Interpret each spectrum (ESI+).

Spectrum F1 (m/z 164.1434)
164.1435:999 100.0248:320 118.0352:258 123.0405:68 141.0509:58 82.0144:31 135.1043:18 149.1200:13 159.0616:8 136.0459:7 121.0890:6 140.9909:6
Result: Tentative composition C11H18N+. The call may need more than this one scan. The spectrum may be mixed. Eluted at 6.5 min. CE 35.

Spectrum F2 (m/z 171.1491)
125.1075:999[C7H13N2+ (C2H6O lost)] 171.1492:114[C9H19N2O+ precursor] 89.0715:70[C3H9N2O+ (C6H10 lost)] 72.0451:43[C3H6NO+ (C6H13N lost)] 154.0862:39 108.0812:24 142.0862:18 83.0862:18 126.0915:15 153.1024:12 114.0916:11
Result: Tentative composition C9H19N2O+. Possibly formed in the source. The spectrum may be mixed. Eluted at 6.5 min. CE 35.

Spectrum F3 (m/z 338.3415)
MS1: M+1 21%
338.3417:999[C22H44NO+ precursor] 69.0706:353[C5H9+] 83.0862:321[C6H11+] 321.3152:272[C22H41O+ (NH3 lost)] 97.1017:254[C7H13+] 135.0031:222 57.0707:197[C4H9+] 71.0863:182[C5H11+] 95.0861:178[C7H11+] 81.0705:173[C6H9+] 303.3047:130[C22H39+ (H2O + NH3 lost)] 109.1016:129[C8H13+] 135.1169:124[C10H15+] 111.1172:120[C8H15+]
Result: Likely the lipid FA 22:1 amide (C22H43NO, [M+H]+). Eluted at 6.6 min. CE 35.

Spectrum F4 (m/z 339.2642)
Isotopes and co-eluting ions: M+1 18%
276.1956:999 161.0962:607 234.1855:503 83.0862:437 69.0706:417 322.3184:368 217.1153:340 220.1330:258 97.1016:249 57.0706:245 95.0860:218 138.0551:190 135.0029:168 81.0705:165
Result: Low-mass fragments fit 161.0962 C11H13O+, 138.0551 C7H8NO2+, 97.1016 C7H13+, 95.0860 C7H11+, 81.0705 C6H9+. Eluted at 6.6 min. CE 35.

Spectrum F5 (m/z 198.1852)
198.1853:999[C12H24NO+ precursor] 137.0458:99 62.0609:94[C2H8NO+ (C10H16 lost)] 152.1069:36 83.0860:33[C6H11+ (C6H13NO lost)] 57.0706:31[C4H9+ (C8H15NO lost)] 97.1016:25[C7H13+ (C5H11NO lost)] 86.0607:23[C4H8NO+ (C8H16 lost)] 181.0974:21 163.1482:21[C12H19+ (H2O + NH3 lost)] 138.0917:20 69.0706:19[C5H9+ (C7H15NO lost)] 93.0704:18[C7H9+ (C5H15NO lost)] 180.1020:18
Result: Ion formula C12H24NO+; adduct and structure open. The spectrum may be mixed. Eluted at 6.6 min. CE 35.
Ranked candidates: NAE 10:0, CCCCCCCCCC(=O)NCCO as [M+H-H2O]+ (6%); Azacyclotridecan-2-one, O=C1CCCCCCCCCCCN1 as [M+H]+ (5%); something else (89%)

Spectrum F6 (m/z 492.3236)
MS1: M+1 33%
363.1721:999[C20H28O4P+ (C8H19N lost)] 251.0470:982[C12H12O4P+] 307.1096:606[C16H20O4P+ (C12H27N lost)] 475.2984:514[C28H44O4P+ (NH3 lost)] 419.2347:502[C24H36O4P+ (C4H11N lost)] 222.0500:477 57.0707:193[C4H9+] 296.9865:161 95.9167:157 247.1834:150 467.9505:150 271.1693:149 188.9081:149 63.0819:146
Result: Ion C28H47NO4P+, likely [M+NH4]+ of C28H43O4P; structure open. Likely class: Organic phosphoric acids and derivatives. Eluted at 6.6 min. CE 35.
Ranked candidates for C28H43O4P [M+NH4]+: bis(2,4-ditert-butylphenyl) hydrogen phosphate, CC(C)(C)c1ccc(OP(=O)(O)Oc2ccc(C(C)(C)C)cc2C(C)(C)C)c(C(C)(C)C)c1 (48%); bis(2,6-ditert-butylphenyl) hydrogen phosphate, CC(C)(C)c1cccc(C(C)(C)C)c1OP(=O)(O)Oc1c(C(C)(C)C)cccc1C(C)(C)C (3%); CC(C)(C)CC(C)(C)c1ccc(OP(=O)(O)Oc2ccc(C(C)(C)CC(C)(C)C)cc2)cc1 (3%); something else (46%)

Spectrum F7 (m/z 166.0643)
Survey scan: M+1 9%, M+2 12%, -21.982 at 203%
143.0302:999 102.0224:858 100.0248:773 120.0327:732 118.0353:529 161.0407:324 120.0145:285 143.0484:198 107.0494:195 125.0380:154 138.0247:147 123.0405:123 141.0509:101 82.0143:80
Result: Low-mass fragments fit 107.0494 C7H7O+. Eluted at 6.7 min. CE 35.

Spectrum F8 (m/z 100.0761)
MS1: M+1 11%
100.0762:999[C5H10NO+ precursor] 72.0451:89[C3H6NO+ (C2H4 lost)] 83.0861:33 82.0658:28[C5H8N+ (H2O lost)] 83.0498:22[C5H7O+ (NH3 lost)] 58.0295:22[C2H4NO+ (C3H6 lost)] 69.0342:16[C4H5O+ (CH5N lost)] 57.0707:14[C4H9+ (HNCO lost)] 58.0659:14[C3H8N+ (C2H2O lost)] 55.0550:11[C4H7+ (CH3NO lost)] 72.0816:8[C4H10N+ (CO lost)] 74.0714:6 83.0304:6
Result: Ion C5H10NO+, likely [M+H]+ of C5H9NO; structure open. Eluted at 6.8 min. CE 35.
Ranked candidates for C5H9NO [M+H]+: Butyl isocyanate, CCCCN=C=O (17%); 4-ethylazetidin-2-one, CCC1CC(=O)N1 (7%); something else (76%)

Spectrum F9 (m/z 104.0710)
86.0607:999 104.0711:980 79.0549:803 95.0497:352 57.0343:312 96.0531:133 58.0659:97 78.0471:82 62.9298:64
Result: Neutral losses: H2O to 86.0607. Low-mass fragments fit 86.0607 C4H8NO+. Eluted at 6.8 min. CE 35.

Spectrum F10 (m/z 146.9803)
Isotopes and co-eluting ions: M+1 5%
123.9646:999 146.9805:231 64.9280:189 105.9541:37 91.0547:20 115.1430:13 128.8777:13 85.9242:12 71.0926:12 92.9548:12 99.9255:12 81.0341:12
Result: Likely magnesium adduct ion: MgC2H4N2O2Cl+. Eluted at 6.8 min. CE 35.

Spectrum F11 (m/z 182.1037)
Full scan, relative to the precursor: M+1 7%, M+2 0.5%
137.0459:999[C5H5N4O+ (C2H7N lost)] 99.9708:22 71.9934:19 96.0699:15 72.0519:15 161.7961:15
Result: Tentative composition C7H12N5O+. Eluted at 6.8 min. CE 35.

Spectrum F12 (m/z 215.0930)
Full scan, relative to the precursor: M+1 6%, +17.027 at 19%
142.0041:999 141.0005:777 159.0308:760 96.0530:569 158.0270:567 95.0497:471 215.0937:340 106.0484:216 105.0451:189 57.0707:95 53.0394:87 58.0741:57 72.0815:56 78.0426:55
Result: Neutral losses: C4H8 to 159.0308. Low-mass fragments fit 105.0451 C6H5N2+, 95.0497 C6H7O+. Eluted at 6.9 min. CE 35.

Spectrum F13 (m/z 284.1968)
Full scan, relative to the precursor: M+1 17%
239.1387:999[C12H19N2O3+ (C2H7N lost)] 148.0487:362 193.1340:176[C11H17N2O+ (C3H9NO2 lost)] 226.9108:136 267.1709:114[C14H23N2O3+ (NH3 lost)] 217.1032:106 226.9232:99 195.1767:92 251.8096:91 179.9877:82 89.1136:78 61.0030:74
Result: Tentative composition C14H26N3O3+. Eluted at 6.9 min. CE 35.

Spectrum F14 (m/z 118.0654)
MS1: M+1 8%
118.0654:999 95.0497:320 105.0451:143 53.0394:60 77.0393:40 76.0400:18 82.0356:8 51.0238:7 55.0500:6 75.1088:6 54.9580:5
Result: Tentative composition C8H8N+. Eluted at 6.9 min. CE 35.

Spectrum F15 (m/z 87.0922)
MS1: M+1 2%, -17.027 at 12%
70.0659:999[C4H8N+ (NH3 lost)] 87.0923:246[C4H11N2+ precursor] 53.0394:30 58.0660:28
Result: Ion C4H11N2+, likely [M+H]+ of C4H10N2; structure open. Eluted at 6.9 min. CE 35.
Ranked candidates for C4H10N2 [M+H]+: 2-methylprop-1-ene-1,1-diamine, CC(C)=C(N)N (11%); 1-imino-2-methylpropan-2-amine, CC(C)(N)C=N (4%); but-3-ene-1,1-diamine, C=CCC(N)N (4%); 2-(methylideneamino)propan-2-amine, C=NC(C)(C)N (4%); pyrrolidin-3-amine, NC1CCNC1 (3%); something else (74%)

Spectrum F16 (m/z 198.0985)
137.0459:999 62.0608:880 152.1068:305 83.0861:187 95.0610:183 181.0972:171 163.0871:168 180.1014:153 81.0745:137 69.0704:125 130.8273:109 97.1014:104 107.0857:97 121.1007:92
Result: Low-mass fragments fit 137.0459 C5H5N4O+, 107.0857 C8H11+, 95.0610 C5H7N2+. The spectrum may be mixed. Eluted at 7.0 min. CE 35.

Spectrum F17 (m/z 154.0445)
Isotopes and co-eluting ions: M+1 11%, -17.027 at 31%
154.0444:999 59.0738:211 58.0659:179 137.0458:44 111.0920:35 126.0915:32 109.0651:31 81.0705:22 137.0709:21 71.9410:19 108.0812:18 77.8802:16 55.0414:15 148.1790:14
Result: Low-mass fragments fit 109.0651 C7H9O+, 81.0705 C6H9+. Eluted at 7.1 min. CE 35.

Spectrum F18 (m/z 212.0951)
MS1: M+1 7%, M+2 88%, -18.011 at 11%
212.0952:999[C7H18NO4S+ precursor] 90.0919:93[C4H12NO+ (C3H6O3S lost)] 123.0113:74[C3H7O3S+ (C4H11NO lost)] 72.0815:48[C4H10N+ (C3H8O4S lost)] 168.0690:30[C5H14NO3S+ (C2H4O lost)] 59.0500:7[C3H7O+ (C4H11NO3S lost)] 58.0660:7[C3H8N+ (C4H10O4S lost)]
Result: Ion formula C7H18NO4S+; adduct and structure open. Likely class: Organic sulfonic acids and derivatives. Eluted at 7.1 min. CE 35.
Ranked candidates for C7H17NO4S [M+H]+: C[N+](C)(CCO)CCCS(=O)(=O)[O-] (30%); something else (70%)

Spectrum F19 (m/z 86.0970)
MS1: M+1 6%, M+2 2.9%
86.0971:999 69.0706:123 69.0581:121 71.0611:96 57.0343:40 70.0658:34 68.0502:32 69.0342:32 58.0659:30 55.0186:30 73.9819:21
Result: Ion C5H12N+, likely [M+H]+ of C5H11N; structure open. Eluted at 7.1 min. CE 35.

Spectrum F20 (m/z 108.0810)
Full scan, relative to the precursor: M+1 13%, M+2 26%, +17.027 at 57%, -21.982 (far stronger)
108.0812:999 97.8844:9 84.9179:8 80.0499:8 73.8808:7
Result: Tentative composition C7H10N+. A better scan would help confirm this. Eluted at 7.1 min. CE 35.

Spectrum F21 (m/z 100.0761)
100.0762:999[C5H10NO+ precursor] 72.0451:121[C3H6NO+ (C2H4 lost)] 83.0861:47 83.0497:28[C5H7O+ (NH3 lost)] 82.0657:24[C5H8N+ (H2O lost)] 58.0295:18[C2H4NO+ (C3H6 lost)] 69.0342:17[C4H5O+ (CH5N lost)] 58.0659:14[C3H8N+ (C2H2O lost)] 57.0707:12[C4H9+ (HNCO lost)] 55.0550:11[C4H7+ (CH3NO lost)] 55.0186:10[C3H3O+ (C2H7N lost)] 83.0247:9 76.9008:8 71.0601:7
Result: Ion C5H10NO+, likely [M+H]+ of C5H9NO; structure open. Eluted at 7.1 min. CE 35.
Ranked candidates for C5H9NO [M+H]+: Butyl isocyanate, CCCCN=C=O (17%); 4-ethylazetidin-2-one, CCC1CC(=O)N1 (7%); something else (76%)

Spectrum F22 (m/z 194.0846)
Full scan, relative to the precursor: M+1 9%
194.0847:999[C7H16NO3S+ precursor] 72.0815:660[C4H10N+ (C3H6O3S lost)] 123.0113:218[C3H7O3S+ (C4H9N lost)] 147.0805:116 135.0443:102 71.0737:69 58.0659:30[C3H8N+ (C4H8O3S lost)] 141.0217:30 59.0500:25 148.9882:16 84.0814:12 164.0375:11 70.0659:11 91.0549:10
Result: Tentative composition C7H16NO3S+. Eluted at 7.2 min. CE 35.

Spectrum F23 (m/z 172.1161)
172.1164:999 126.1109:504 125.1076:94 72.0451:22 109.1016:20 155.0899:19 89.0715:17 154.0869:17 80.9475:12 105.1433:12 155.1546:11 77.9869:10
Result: Ion formula C8H15N2O2+; adduct and structure open. The selected precursor is its M+1 isotope peak. Eluted at 7.2 min. CE 35.

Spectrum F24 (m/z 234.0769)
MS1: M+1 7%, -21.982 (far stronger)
234.0770:999[C7H17NNaO4S+ precursor] 144.9930:869[C3H6NaO3S+ (C4H11NO lost)] 112.0736:177[C4H11NNaO+ (C3H6O3S lost)] 187.8828:90 210.8988:75 178.1228:65 186.0194:46 120.9724:40 176.0659:30 163.0035:26 152.9508:19 127.9344:17 182.0092:15 81.0797:14
Result: Tentatively C[N+](C)(CCO)CCCS(=O)(=O)[O-] (C7H17NO4S, [M+Na]+). Likely class: Organic sulfonic acids and derivatives. Eluted at 7.3 min. CE 35.
Ranked candidates for C7H17NO4S [M+Na]+: C[N+](C)(CCO)CCCS(=O)(=O)[O-] (54%); something else (46%)

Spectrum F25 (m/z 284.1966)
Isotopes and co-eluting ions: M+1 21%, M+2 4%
239.1392:999[C12H19N2O3+ (C2H7N lost)] 136.0620:328 193.1338:217[C11H17N2O+ (C3H9NO2 lost)] 284.1964:155[C14H26N3O3+ precursor] 258.0900:110 129.9992:107 77.8873:106 167.1393:102 65.9096:98 63.0688:95 129.9937:95 221.1282:93[C12H17N2O2+ (C2H9NO lost)] 63.0111:89 77.8846:84
Result: Tentative composition C14H26N3O3+. A better scan would help confirm this. Eluted at 7.3 min. CE 35.

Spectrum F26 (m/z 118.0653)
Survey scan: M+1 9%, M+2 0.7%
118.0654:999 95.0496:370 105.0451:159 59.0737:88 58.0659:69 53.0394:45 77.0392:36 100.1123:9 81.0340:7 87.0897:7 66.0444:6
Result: Tentative composition C8H8N+. Eluted at 7.3 min. CE 35.

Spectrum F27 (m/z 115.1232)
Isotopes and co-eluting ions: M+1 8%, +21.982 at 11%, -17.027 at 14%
72.0815:999[C4H10N+ (C2H5N lost)] 115.1233:159[C6H15N2+ precursor] 55.0550:112[C4H7+ (C2H8N2 lost)] 98.0969:59[C6H12N+ (NH3 lost)] 70.0658:34 69.0707:16
Result: Ion C6H15N2+, likely [M+H]+ of C6H14N2; structure open. Eluted at 7.4 min. CE 35.
Ranked candidates for C6H14N2 [M+H]+: 2,4,5-trimethylimidazolidine, CC1NC(C)C(C)N1 (5%); 2-methyl-1,3-diazepane, CC1NCCCCN1 (4%); N'-ethenylbutane-1,4-diamine, C=CNCCCCN (4%); 2-(aziridin-1-yl)-2-methylpropan-1-amine, CC(C)(CN)N1CC1 (3%); something else (84%)

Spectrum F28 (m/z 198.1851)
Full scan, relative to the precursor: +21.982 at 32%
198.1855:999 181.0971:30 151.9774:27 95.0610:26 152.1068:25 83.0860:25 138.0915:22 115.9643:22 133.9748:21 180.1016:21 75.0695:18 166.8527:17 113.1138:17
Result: Ion formula C12H24NO+; adduct and structure open. A better scan would help confirm this. Eluted at 7.4 min. CE 35.

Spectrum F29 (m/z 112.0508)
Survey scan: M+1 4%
112.0509:999[C4H6N3O+ precursor] 95.0245:75[C4H3N2O+ (NH3 lost)] 69.0455:31[C3H5N2+ (HNCO lost)] 94.0405:7[C4H4N3+ (H2O lost)]
Result: Likely Cytosine, N=c1ccnc(O)[nH]1 (C4H5N3O, [M+H]+). Likely class: Diazines. Eluted at 7.4 min. CE 35.
Ranked candidates for C4H5N3O [M+H]+: Cytosine, N=c1ccnc(O)[nH]1 (71%); something else (29%)

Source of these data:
Instrument: Q Exactive
Method: HILIC positive mode DDA
Material: standard mix of compounds in water
Run type: standard
Sample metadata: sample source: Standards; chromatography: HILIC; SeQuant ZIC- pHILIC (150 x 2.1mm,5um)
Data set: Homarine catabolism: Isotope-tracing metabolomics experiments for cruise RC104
